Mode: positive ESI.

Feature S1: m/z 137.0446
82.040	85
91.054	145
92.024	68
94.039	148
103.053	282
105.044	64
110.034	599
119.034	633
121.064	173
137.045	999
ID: Likely Hypoxanthine, Oc1ncnc2nc[nH]c12 (C5H4N4O, [M+H]+). Confidence 0.82. tR 20 s.
Structure candidates for C5H4N4O [M+H]+, most likely first: Hypoxanthine, Oc1ncnc2nc[nH]c12, p=82%; Allopurinol, Oc1ncnc2n[nH]cc12, p=5%; not listed, p=13%
Annotated peaks: 137.045: C5H5N4O+ precursor; 119.034: C5H3N4+ (loss of H2O); 110.034: C4H4N3O+ (loss of HCN); 94.039: C4H4N3+ (loss of HNCO); 92.024: C4H2N3+ (loss of CH3NO); 82.040: C3H4N3+ (loss of C2HNO)

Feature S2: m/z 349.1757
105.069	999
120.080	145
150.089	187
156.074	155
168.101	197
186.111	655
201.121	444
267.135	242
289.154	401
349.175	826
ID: C18H25N2O5+; most likely C18H24N2O5 as [M+H]+. No structure assigned. Confidence 0.73. tR 39 s.
Annotated peaks: 349.175: C18H25N2O5+ precursor; 289.154: C16H21N2O3+ (loss of C2H4O2); 201.121: C9H17N2O3+; 186.111: C9H16NO3+; 168.101: C9H14NO2+; 150.089: C9H12NO+; 120.080: C8H10N+; 105.069: C8H9+

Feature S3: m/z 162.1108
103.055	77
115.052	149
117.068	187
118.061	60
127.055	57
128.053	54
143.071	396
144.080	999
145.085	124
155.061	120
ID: Tentative composition C7H16NO3+. tR 78 s.

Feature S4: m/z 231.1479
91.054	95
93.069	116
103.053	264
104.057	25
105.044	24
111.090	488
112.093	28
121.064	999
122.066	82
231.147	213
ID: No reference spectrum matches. Tentative formulas, best first: C14H19N2O+ (score 0.83, explains 79%). Top candidate: [M+H]+ of C14H18N2O. If C14H19N2O+: main product ions: 121.064 C8H9O+, 111.090 C6H11N2+, 103.053 C8H7+, 93.069 C7H9+, 91.054 C7H7+. tR 190 s.

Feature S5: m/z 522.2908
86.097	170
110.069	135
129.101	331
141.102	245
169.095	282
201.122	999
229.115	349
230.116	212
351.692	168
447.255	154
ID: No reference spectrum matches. No confident formula. Mass differences fit C2H5NO2 to 447.255. Small ions: 86.097 C5H12N+. Possible markers: 86.097 (leucine or isoleucine immonium). tR 202 s.

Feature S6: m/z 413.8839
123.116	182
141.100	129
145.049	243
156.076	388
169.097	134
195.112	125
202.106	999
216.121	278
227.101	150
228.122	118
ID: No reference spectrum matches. No confident formula. Small ions: 123.116 C9H15+. tR 207 s.

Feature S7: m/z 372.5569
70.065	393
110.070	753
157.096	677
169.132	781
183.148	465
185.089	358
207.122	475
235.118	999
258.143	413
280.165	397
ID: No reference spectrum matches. No confident formula. Small ions: 70.065 C4H8N+. Possible markers: 70.065 (proline immonium). tR 209 s.

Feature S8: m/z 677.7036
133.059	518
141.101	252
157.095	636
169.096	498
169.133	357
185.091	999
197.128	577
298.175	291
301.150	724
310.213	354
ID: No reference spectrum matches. No confident formula. tR 218 s.

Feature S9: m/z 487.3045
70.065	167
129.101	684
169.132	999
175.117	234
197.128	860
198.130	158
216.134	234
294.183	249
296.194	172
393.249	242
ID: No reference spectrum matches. No confident formula. Small ions: 70.065 C4H8N+. Possible markers: 70.065 (proline immonium). tR 225 s.

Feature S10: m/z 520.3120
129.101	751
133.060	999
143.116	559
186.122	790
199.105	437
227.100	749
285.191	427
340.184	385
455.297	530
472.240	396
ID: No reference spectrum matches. No confident formula. tR 226 s.

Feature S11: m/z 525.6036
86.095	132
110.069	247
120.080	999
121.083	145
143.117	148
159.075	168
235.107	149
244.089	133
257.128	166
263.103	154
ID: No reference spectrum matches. No confident formula. Small ions: 120.080 C8H10N+, 86.095 C5H12N+. Possible markers: 120.080 (phenylalanine immonium). tR 236 s.

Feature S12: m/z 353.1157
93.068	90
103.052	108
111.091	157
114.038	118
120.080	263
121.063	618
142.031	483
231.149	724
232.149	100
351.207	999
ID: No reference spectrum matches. No confident formula. Small ions: 111.091 C6H11N2+. tR 242 s.

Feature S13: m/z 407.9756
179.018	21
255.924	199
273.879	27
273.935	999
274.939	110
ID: Reads as inorganic or metal-containing ion. Confidence 0.80. tR 412 s.

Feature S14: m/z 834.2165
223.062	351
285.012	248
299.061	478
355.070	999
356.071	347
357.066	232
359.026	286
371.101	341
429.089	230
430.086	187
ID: Reads as siloxane background ion. Confidence 0.95. tR 709 s.

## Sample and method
Source given for the study: food metagenome
MS platform: maXis
Run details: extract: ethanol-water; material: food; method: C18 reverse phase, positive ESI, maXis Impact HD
Study: GFOP - Food - Plate1-26;28
